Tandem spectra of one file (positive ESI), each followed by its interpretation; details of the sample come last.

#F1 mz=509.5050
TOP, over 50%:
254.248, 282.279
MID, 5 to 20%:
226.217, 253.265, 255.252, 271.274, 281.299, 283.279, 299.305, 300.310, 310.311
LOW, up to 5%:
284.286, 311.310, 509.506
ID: Tentatively N-[2-(tetradecanoylamino)ethyl]hexadecanamide, CCCCCCCCCCCCCCCC(=O)NCCNC(=O)CCCCCCCCCCCCC or a related isomer (C32H64N2O2, [M+H]+). Class: Fatty Acyls. (p = 0.50). Retention time: 669 s.
Chance of each structure for C32H64N2O2 [M+H]+: 50% N-[2-(tetradecanoylamino)ethyl]hexadecanamide, CCCCCCCCCCCCCCCC(=O)NCCNC(=O)CCCCCCCCCCCCC; 50% not listed
Peak formulas, by exact mass: 226.217: C14H28NO+; 254.248: C16H32NO+; 271.274: C16H35N2O+; 282.279: C18H36NO+; 299.305: C18H39N2O+; 310.311: C20H40NO+; 509.506: precursor

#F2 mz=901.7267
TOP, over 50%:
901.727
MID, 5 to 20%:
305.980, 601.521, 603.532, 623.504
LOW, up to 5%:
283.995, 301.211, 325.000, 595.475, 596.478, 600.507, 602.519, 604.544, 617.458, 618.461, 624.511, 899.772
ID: Best ion formula, uncertain: C57H98NaO6+. Retention time: 589 s.

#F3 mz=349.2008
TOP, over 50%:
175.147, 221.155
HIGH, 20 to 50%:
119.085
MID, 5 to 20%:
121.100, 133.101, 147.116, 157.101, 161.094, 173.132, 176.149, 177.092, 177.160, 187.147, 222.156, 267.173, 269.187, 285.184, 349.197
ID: C20H29O5+; most likely C20H28O5 as [M+H]+. No structure assigned. (p = 0.87). Retention time: 314 s.
Chance of each structure for C20H28O5 [M+H]+: 26% C=C1CCC2C(C)(C(=O)O)CCCC2(C)C1CC=C1C(=O)OCC1O; 74% not listed
Peak formulas, by exact mass: 119.085: C9H11+; 121.100: C9H13+; 133.101: C10H13+; 147.116: C11H15+; 157.101: C12H13+; 173.132: C13H17+; 175.147: C13H19+; 187.147: C14H19+; 267.173: C19H23O+; 285.184: C19H25O2+

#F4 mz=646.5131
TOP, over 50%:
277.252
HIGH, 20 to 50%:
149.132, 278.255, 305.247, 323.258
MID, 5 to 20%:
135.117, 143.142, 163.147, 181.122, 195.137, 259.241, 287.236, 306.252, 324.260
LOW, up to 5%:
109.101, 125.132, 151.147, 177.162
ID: Low-mass fragments fit 163.147 C12H19+, 149.132 C11H17+, 135.117 C10H15+. Retention time: 403 s.

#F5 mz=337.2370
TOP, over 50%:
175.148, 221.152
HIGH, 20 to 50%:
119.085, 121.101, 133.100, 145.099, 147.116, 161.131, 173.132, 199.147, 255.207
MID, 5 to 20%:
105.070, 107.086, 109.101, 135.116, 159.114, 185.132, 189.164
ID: C20H33O4+; most likely C20H32O4 as [M+H]+. No structure assigned. (p = 0.87). Retention time: 300 s.
Peak formulas, by exact mass: 105.070: C8H9+; 107.086: C8H11+; 109.101: C8H13+; 119.085: C9H11+; 121.101: C9H13+; 133.100: C10H13+; 135.116: C10H15+; 147.116: C11H15+; 161.131: C12H17+; 173.132: C13H17+; 175.148: C13H19+; 185.132: C14H17+; 189.164: C14H21+; 221.152: C14H21O2+

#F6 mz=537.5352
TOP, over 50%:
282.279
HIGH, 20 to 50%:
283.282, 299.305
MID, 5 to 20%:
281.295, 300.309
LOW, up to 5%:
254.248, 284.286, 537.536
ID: Tentatively N-[2-(hexadecanoylamino)ethyl]hexadecanamide, CCCCCCCCCCCCCCCC(=O)NCCNC(=O)CCCCCCCCCCCCCCC or a related isomer (C34H68N2O2, [M+H]+). (p = 0.68). Retention time: 718 s.
Chance of each structure for C34H68N2O2 [M+H]+: 68% N-[2-(hexadecanoylamino)ethyl]hexadecanamide, CCCCCCCCCCCCCCCC(=O)NCCNC(=O)CCCCCCCCCCCCCCC; 32% not listed
Peak formulas, by exact mass: 281.295: C18H37N2+; 282.279: C18H36NO+; 299.305: C18H39N2O+; 537.536: precursor

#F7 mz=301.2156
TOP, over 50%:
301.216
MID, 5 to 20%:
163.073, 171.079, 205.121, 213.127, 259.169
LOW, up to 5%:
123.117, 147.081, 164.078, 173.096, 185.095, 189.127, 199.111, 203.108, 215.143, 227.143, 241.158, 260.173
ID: C20H29O2+; most likely C20H28O2 as [M+H]+. No structure assigned. Class: Prenol lipids. (p = 0.75). Retention time: 425 s.
Chance of each structure for C20H28O2 [M+H]+: 18% Sugiol, CC(C)c1cc2c(cc1O)C1(C)CCCC(C)(C)C1CC2=O; 9% CC(C)c1cc2c(cc1O)C(=O)CC1C(C)(C)CCCC21C; 8% CC(C)c1c(O)ccc2c1CC(=O)C1C(C)(C)CCCC21C; 5% CC(C)c1c(O)ccc2c1CC1OCC3(C)CCCC2(C)C13; 60% not listed
Peak formulas, by exact mass: 123.117: C9H15+; 147.081: C10H11O+; 171.079: C12H11O+; 173.096: C12H13O+; 185.095: C13H13O+; 189.127: C13H17O+; 199.111: C14H15O+; 205.121: C13H17O2+; 213.127: C15H17O+; 215.143: C15H19O+; 227.143: C16H19O+; 241.158: C17H21O+; 259.169: C17H23O2+; 301.216: precursor

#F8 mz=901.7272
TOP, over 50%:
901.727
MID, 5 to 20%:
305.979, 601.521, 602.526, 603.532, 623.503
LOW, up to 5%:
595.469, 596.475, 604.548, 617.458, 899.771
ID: Best ion formula, uncertain: C57H98NaO6+. Class: Glycerolipids. (p = 0.60). Retention time: 620 s.
Peak formulas, by exact mass: 623.503: C41H67O4+; 901.727: precursor

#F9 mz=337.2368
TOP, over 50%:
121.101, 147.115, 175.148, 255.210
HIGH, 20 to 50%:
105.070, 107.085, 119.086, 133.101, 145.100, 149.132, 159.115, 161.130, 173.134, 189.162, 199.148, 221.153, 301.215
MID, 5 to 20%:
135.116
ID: C20H33O4+; most likely C20H32O4 as [M+H]+. No structure assigned. (p = 0.87). Retention time: 293 s.
Peak formulas, by exact mass: 105.070: C8H9+; 107.085: C8H11+; 119.086: C9H11+; 121.101: C9H13+; 133.101: C10H13+; 135.116: C10H15+; 145.100: C11H13+; 149.132: C11H17+; 175.148: C13H19+; 189.162: C14H21+; 221.153: C14H21O2+; 255.210: C19H27+; 301.215: C20H29O2+

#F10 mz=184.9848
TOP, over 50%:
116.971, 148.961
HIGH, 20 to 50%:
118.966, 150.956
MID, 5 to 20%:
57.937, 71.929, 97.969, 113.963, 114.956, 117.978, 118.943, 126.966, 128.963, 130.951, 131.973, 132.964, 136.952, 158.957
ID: Likely inorganic or metal-containing ion. (p = 0.80). Retention time: 795 s.

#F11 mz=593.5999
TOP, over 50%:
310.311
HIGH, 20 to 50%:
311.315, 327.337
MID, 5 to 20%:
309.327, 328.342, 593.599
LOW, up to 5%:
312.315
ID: Likely CCCCCCCCCCCCCCCCCC(=O)NCCNC(=O)CCCCCCCCCCCCCCCCC or a close isomer (C38H76N2O2, [M+H]+). Class: Fatty Acyls. (p = 0.75). Retention time: 716 s.
Chance of each structure for C38H76N2O2 [M+H]+: 75% CCCCCCCCCCCCCCCCCC(=O)NCCNC(=O)CCCCCCCCCCCCCCCCC; 25% not listed
Peak formulas, by exact mass: 310.311: C20H40NO+; 327.337: C20H43N2O+; 593.599: precursor

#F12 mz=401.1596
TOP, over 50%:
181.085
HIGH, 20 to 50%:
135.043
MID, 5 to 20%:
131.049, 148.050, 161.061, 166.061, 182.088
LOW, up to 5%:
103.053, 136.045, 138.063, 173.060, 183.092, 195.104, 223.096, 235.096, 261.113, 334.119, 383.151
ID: [M+H]+ of C22H24O7, probably Yatein, COc1cc(CC2C(=O)OCC2Cc2ccc3c(c2)OCO3)cc(OC)c1OC. Class: Furanoid lignans. (p = 0.73). Retention time: 362 s.
Chance of each structure for C22H24O7 [M+H]+: 73% Yatein, COc1cc(CC2C(=O)OCC2Cc2ccc3c(c2)OCO3)cc(OC)c1OC; 27% not listed
Peak formulas, by exact mass: 131.049: C9H7O+; 135.043: C8H7O2+ methylenedioxybenzyl or methoxybenzoyl; 173.060: C11H9O2+; 181.085: C10H13O3+

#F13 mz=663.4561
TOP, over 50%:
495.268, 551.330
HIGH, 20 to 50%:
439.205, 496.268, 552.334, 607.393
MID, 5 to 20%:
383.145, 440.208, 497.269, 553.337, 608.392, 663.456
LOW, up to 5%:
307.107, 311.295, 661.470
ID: Best ion formula, uncertain: C42H64O4P+. This ion alone may not settle the call. Retention time: 708 s.

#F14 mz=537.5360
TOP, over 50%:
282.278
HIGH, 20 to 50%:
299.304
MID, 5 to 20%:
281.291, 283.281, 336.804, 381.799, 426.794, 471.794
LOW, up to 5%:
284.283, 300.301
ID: Best ion formula, uncertain: C34H69N2O2+. This ion alone may not settle the call. (p = 0.57). Retention time: 674 s.
Peak formulas, by exact mass: 282.278: C18H36NO+; 299.304: C18H39N2O+

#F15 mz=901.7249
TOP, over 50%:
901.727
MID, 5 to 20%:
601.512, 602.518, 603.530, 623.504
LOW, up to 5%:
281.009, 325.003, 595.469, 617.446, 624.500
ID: Best ion formula, uncertain: C57H98NaO6+. Retention time: 557 s.
Peak formulas, by exact mass: 601.512: C37H70NaO4+; 623.504: C41H67O4+; 901.727: precursor

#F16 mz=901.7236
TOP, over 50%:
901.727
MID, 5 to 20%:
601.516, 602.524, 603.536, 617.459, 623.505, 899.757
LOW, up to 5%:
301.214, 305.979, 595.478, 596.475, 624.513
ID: Best ion formula, uncertain: C57H98NaO6+. Retention time: 621 s.

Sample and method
Source given for the study: food metagenome
Acquired on: maXis
Extract: ethanol-water (19:1)
Material: juniper berries
Method: C18 reverse phase UHPLC, maXis Impact HD, ESI positive, LC-MS/MS
Food source: plant
Dataset: GFOP - Food - Italy - Italy plate1
